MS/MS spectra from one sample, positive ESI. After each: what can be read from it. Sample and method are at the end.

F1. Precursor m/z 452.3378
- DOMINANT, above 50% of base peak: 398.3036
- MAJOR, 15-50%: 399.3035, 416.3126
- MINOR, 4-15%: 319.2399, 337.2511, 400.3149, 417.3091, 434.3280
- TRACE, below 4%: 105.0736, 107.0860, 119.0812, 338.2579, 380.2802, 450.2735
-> Precursor loses 3 H2O to 398.3036. Formula: undetermined. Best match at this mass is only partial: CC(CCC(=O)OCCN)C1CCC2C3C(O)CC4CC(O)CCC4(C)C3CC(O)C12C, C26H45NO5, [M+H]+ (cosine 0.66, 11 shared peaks). Eluted at 839 s.

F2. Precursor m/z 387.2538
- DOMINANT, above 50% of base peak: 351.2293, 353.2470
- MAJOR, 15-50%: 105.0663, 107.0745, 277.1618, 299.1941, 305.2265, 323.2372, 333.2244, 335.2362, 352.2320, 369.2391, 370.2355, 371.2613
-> Ion C24H35O4+, likely [M+H]+ of C24H34O4; structure open. Eluted at 840 s.

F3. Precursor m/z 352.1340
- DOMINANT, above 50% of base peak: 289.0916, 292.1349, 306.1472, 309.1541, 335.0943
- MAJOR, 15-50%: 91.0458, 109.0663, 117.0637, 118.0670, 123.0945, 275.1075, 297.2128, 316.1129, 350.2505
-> Precursor loses 2 H2O to 316.1129. By mass alone: 109.0663 C7H9O+. Formula candidates: C16H22N3O4S+ 0.14. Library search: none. Eluted at 841 s.

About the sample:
Species: Streptomyces
Acquired on: GCT
This injection: setting: marine sponge-associated; material: bacterial culture isolated from marine sponge
Title: Streptomyces from around Sabang island
Tags: Marine Bacteria, Streptomyces
